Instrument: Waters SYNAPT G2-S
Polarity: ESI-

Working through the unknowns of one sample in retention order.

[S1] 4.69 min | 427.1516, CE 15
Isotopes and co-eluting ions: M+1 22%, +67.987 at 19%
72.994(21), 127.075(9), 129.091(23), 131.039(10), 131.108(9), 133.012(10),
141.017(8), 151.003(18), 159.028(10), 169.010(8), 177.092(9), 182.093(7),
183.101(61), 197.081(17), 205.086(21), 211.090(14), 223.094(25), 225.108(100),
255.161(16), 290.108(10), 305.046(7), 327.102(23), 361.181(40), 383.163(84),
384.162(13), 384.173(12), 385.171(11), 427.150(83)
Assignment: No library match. No formula scored well. Neutral losses: CO2 to 383.163.

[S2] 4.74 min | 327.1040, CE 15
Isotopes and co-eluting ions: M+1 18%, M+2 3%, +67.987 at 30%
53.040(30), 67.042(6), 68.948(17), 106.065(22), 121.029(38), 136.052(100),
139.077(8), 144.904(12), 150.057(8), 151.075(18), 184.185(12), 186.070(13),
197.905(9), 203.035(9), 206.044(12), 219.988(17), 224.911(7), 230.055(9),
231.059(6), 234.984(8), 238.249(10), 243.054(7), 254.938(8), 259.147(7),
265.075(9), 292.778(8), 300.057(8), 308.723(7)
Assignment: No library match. No formula scored well.

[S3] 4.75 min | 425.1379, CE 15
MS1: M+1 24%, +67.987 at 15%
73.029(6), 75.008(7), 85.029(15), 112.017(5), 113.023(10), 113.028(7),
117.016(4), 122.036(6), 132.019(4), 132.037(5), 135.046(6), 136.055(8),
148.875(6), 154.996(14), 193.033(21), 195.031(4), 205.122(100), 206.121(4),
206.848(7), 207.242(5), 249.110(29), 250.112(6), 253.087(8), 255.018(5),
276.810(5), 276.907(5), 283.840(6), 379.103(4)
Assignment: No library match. Candidate ion formulas, none certain: C19H25N2O7S- 0.13.

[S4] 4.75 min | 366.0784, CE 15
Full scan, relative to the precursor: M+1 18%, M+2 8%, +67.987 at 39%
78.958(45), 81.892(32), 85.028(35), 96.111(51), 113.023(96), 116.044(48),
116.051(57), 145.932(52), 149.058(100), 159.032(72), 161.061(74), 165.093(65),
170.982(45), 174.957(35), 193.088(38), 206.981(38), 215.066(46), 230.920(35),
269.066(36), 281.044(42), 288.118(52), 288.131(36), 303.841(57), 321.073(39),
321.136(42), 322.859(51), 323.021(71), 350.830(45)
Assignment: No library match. No formula scored well.

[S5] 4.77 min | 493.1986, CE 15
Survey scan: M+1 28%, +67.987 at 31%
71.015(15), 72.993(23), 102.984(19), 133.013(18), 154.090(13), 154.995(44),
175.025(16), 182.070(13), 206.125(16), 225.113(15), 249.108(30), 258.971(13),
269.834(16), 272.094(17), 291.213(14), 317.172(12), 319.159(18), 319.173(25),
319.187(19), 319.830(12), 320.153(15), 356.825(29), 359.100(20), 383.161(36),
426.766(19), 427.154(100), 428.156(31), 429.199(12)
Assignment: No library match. Candidate ion formulas, none certain: C27H29N2O7- 0.10.

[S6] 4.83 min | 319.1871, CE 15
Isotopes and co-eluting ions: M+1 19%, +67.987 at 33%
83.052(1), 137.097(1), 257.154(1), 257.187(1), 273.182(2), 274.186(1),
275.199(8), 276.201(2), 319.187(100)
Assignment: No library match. Candidate ion formulas, none certain: C14H27N2O6- 0.48. Neutral losses: CO2 to 275.199, CH2O2 to 273.182.

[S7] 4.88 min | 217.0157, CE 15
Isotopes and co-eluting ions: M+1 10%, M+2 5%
79.956(6), 107.050(3), 122.037(27), 123.037(5), 136.053(9), 137.060(100) = C8H9O2-,
160.886(5), 171.072(3), 217.012(9)
Assignment: Likely formula C8H10O5S ([M-H]-, ion C8H9O5S-). Likely class: Organic sulfuric acids and derivatives.
Candidates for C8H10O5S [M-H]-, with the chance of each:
  2-methoxy-4-methylphenol sulfate, COc1cc(C)ccc1OS(=O)(=O)O: 0.39
  other: 0.61

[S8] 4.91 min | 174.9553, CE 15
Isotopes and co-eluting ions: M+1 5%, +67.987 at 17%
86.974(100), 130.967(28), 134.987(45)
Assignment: Likely inorganic or metal-containing ion. This scan alone may not settle the call.

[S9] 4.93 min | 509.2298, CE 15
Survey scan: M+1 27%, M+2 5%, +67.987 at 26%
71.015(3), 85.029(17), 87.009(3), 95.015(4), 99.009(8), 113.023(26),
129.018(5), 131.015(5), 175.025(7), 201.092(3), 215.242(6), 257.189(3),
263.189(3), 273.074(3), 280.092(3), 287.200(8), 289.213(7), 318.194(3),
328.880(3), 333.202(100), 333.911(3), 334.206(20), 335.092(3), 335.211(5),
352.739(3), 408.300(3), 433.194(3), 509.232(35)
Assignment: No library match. Candidate ion formulas, none certain: C28H33N2O7- 0.13.

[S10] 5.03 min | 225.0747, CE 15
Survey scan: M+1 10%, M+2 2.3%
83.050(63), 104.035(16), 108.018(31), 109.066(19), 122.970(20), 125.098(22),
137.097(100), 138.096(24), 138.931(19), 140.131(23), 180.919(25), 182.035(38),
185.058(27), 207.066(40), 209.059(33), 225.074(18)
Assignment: Tentative composition C11H13O5-. This scan alone may not settle the call.

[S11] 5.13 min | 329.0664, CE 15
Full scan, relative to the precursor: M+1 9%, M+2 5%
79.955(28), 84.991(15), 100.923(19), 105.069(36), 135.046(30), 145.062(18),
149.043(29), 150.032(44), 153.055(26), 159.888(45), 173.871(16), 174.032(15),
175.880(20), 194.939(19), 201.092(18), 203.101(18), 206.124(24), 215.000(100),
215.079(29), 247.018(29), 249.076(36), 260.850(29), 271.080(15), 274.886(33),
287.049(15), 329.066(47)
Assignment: Tentative composition C17H13O7-. This scan alone may not settle the call. Some main peaks are unassigned, so the spectrum may be mixed.

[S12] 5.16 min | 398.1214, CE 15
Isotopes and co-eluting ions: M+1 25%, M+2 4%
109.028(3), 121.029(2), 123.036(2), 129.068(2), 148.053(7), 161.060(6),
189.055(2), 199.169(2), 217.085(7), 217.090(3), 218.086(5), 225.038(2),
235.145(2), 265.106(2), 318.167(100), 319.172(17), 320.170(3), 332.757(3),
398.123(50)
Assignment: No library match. Candidate ion formulas, none certain: C17H24N3O4S2- 0.11. Neutral losses: SO3 to 318.167.

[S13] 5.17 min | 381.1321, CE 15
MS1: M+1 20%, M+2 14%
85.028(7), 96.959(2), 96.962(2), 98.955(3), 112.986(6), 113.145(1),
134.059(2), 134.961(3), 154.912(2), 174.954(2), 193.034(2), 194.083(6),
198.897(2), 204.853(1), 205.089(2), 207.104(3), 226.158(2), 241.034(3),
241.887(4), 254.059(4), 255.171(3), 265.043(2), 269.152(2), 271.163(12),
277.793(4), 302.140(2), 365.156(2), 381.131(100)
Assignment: Tentative composition C16H26ClO8-. Another ion of the same compound would help confirm this.

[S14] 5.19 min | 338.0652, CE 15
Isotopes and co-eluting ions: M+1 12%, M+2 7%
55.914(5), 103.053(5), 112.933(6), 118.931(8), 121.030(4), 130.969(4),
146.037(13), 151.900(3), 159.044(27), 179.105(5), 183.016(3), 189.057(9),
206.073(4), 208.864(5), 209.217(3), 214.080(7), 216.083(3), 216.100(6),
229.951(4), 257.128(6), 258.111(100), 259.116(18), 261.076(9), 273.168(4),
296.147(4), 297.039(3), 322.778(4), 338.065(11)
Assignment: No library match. Candidate ion formulas, none certain: C10H16N3O8S- 0.10.

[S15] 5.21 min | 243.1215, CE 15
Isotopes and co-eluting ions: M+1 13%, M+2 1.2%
57.895(4), 79.960(12), 80.996(5), 118.968(5), 127.140(11), 130.964(7),
134.178(8), 143.068(6), 143.091(5), 146.964(4), 152.047(5), 159.043(5),
165.089(5), 165.148(11), 182.125(7), 183.099(14), 187.801(5), 197.120(6) = C11H17O3-,
199.134(100) = C11H19O3-, 200.042(5), 200.135(19), 200.875(6), 202.147(11), 208.865(8),
225.113(5) = C12H17O4-, 227.107(7), 227.857(5), 243.124(6) = precursor
Assignment: Ion formula C12H19O5-; adduct and structure open. This scan alone may not settle the call.

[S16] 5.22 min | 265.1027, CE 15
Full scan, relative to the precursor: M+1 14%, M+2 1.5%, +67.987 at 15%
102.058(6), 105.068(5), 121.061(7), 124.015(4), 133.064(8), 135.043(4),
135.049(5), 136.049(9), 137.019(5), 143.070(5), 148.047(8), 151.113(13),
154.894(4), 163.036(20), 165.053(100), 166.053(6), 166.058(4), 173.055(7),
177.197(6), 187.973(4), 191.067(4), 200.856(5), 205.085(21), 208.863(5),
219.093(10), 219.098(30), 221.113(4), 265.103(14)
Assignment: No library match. No formula scored well. Neutral losses: CH2O2 to 219.098.

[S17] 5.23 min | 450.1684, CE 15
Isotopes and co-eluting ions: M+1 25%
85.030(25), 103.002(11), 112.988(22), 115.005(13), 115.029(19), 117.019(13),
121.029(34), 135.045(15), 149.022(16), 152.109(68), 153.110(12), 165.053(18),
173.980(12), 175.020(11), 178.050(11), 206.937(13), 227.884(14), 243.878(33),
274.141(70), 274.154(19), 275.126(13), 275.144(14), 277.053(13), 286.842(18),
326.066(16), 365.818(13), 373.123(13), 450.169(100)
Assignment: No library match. No formula scored well.

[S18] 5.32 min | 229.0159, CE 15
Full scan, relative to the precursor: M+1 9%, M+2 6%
125.022(12), 125.093(6), 138.932(13), 149.062(100) = C9H9O2-, 150.063(5), 153.055(13) = C8H9O3-,
161.056(7), 196.904(7), 207.857(12), 208.863(8), 225.793(6)
Assignment: Likely formula C9H10O5S ([M-H]-, ion C9H9O5S-). This scan alone may not settle the call.
Candidates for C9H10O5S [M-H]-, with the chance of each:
  [2-hydroxy-5-(prop-2-en-1-yl)phenyl]oxidanesulfonic acid, C=CCc1ccc(O)c(OS(=O)(=O)O)c1: 0.13
  4-allylpyrocatechol sulfate, C=CCc1ccc(OS(=O)(=O)O)c(O)c1: 0.06
  other: 0.81

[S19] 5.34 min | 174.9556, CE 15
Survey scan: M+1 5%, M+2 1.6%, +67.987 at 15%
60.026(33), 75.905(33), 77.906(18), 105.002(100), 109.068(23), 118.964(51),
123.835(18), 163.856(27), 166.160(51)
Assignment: Ion formula CH5O6P2-; adduct and structure open. This scan alone may not settle the call. Some main peaks are unassigned, so the spectrum may be mixed.
